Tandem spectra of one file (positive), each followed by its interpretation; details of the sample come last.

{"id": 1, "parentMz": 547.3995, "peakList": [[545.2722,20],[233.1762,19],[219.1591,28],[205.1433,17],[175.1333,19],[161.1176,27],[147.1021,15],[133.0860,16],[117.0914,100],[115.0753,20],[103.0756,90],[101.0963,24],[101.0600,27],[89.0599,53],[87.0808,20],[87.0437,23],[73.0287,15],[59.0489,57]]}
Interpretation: Low-mass fragments fit 89.0599 C4H9O2+, 87.0437 C4H7O2+, 73.0287 C3H5O2+, 59.0489 C3H7O+. Formula candidates: C28H55N2O8+ (score 0.14, explains 96%). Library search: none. RT = 2598 s

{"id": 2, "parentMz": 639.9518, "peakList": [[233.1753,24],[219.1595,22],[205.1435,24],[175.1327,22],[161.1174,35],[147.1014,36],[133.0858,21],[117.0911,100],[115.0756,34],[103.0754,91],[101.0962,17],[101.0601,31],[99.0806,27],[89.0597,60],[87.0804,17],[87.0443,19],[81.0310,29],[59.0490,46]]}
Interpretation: Low-mass fragments fit 89.0597 C4H9O2+, 87.0443 C4H7O2+, 59.0490 C3H7O+. No confident formula. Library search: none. RT = 2600 s

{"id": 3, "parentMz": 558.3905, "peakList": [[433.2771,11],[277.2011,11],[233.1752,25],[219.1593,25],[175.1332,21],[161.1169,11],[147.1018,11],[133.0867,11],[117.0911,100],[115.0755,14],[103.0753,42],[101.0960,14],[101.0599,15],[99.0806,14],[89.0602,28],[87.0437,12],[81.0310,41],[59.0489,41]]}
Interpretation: Low-mass fragments fit 133.0867 C6H13O3+, 89.0602 C4H9O2+, 87.0437 C4H7O2+, 59.0489 C3H7O+. No confident formula. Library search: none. RT = 2611 s

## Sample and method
Source: Nocardia
Mass spectrometer: maXis
Preparation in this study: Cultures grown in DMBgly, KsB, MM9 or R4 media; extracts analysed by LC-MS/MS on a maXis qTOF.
Run details: strain: IFM0406; medium: MM9
Title: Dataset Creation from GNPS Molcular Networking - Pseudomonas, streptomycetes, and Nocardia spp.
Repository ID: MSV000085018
